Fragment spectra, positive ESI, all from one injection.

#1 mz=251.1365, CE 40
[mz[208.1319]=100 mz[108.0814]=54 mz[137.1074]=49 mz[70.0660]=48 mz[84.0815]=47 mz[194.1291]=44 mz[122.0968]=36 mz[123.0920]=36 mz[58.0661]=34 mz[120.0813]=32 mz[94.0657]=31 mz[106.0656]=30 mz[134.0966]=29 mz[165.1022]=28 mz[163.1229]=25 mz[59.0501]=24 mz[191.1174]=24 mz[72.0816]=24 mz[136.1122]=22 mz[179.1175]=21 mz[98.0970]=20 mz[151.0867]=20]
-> Mass differences fit HNCO to 208.1319. Fragments with one fitting formula: 108.0814 C7H10N+, 84.0815 C5H10N+, 70.0660 C4H8N+. Commonly read as 84.0815 (lysine or pipecolate immonium), 70.0660 (proline immonium), though other structures fit. The spectrum may be mixed. Retention time: 34 s.

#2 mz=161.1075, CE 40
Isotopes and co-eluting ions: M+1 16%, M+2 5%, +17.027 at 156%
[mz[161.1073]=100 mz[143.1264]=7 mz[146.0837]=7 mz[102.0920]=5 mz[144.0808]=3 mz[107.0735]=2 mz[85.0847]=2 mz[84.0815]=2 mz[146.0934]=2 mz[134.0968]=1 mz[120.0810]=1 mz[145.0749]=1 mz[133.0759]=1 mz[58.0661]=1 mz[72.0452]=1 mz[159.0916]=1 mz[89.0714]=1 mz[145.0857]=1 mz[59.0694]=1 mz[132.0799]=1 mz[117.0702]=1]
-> Mass differences fit NH3 to 144.0808, C2H4 to 133.0759. Ion formula probably C10H13N2+. This spectrum alone may not be enough to confirm it. Retention time: 77 s.

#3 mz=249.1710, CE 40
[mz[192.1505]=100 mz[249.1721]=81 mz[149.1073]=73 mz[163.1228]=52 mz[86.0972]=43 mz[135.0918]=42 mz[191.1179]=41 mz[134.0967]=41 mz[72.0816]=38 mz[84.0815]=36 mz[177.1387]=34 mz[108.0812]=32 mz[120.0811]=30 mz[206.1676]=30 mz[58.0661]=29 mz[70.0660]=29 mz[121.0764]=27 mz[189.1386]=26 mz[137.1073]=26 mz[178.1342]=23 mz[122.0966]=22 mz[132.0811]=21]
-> Fragments with one fitting formula: 86.0972 C5H12N+, 84.0815 C5H10N+, 72.0816 C4H10N+. Commonly read as 86.0972 (leucine or isoleucine immonium), 84.0815 (lysine or pipecolate immonium), though other structures fit. The spectrum may be mixed. Retention time: 200 s.

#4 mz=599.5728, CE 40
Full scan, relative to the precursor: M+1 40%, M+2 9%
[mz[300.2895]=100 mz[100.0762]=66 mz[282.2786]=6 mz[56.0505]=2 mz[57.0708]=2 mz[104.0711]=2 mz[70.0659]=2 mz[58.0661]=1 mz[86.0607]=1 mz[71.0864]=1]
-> Ion formula C36H75N2O4+; adduct and structure open. Another ion of the same compound would help confirm this. Retention time: 63 s.

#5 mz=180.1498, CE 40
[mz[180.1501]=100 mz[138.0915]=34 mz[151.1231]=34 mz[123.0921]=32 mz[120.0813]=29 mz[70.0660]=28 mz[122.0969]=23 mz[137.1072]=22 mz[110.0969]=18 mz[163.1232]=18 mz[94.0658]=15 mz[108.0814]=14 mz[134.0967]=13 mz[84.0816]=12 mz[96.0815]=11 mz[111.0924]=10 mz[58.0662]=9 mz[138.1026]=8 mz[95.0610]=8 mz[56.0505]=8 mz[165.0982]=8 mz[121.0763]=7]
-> Mass differences fit NH3 to 163.1232. Ion formula C10H18N3+; adduct and structure open. The spectrum may be mixed. Retention time: 79 s.

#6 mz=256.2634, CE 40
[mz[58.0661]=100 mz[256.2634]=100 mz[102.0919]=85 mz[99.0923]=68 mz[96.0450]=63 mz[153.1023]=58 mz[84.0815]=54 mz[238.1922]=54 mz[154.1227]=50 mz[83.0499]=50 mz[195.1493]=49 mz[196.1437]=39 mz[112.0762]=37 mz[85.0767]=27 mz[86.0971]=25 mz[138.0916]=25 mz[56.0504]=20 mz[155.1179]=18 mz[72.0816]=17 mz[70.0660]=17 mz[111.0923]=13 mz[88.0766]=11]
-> Ion formula C16H34NO+; adduct and structure open. A better scan would help confirm this. The spectrum may be mixed. Retention time: 53 s.

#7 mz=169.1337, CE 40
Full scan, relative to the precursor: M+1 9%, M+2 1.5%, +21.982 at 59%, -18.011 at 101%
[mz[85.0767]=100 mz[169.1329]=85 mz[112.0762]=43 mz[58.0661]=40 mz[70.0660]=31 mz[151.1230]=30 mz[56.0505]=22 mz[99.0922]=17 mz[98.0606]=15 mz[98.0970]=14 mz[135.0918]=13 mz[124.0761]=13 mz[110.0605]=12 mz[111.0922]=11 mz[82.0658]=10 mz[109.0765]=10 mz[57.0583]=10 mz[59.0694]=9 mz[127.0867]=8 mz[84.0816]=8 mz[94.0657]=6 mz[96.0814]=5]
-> Mass differences fit H2O to 151.1230, C2H7N to 124.0761, C3H9N to 110.0605. Fragments with one fitting formula: 112.0762 C6H10NO+, 85.0767 C4H9N2+, 70.0660 C4H8N+. Commonly read as 70.0660 (proline immonium), though other structures fit. Retention time: 135 s.

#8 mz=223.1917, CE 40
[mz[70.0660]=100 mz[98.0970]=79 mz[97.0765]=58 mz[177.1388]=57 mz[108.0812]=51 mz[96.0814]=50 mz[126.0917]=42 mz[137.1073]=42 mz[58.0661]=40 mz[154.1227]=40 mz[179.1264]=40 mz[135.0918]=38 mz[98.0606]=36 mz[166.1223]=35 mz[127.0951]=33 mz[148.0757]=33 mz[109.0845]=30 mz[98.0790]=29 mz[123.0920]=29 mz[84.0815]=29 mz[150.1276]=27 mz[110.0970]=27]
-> Ion formula probably C12H23N4+. Another ion of the same compound would help confirm this. The spectrum may be mixed. Retention time: 168 s.

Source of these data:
Organism or sample type: Mus musculus
MS platform: Thermo Q Exactive Plus Orbitrap
Time: 8 weeks post-surgery
Method: positive ion mode, reversed phase C18
Treatment: transverse aortic constriction
Genotype: Fgf21 floxed control (wild type)
Material: heart
Sample: surgery: TAC
Title: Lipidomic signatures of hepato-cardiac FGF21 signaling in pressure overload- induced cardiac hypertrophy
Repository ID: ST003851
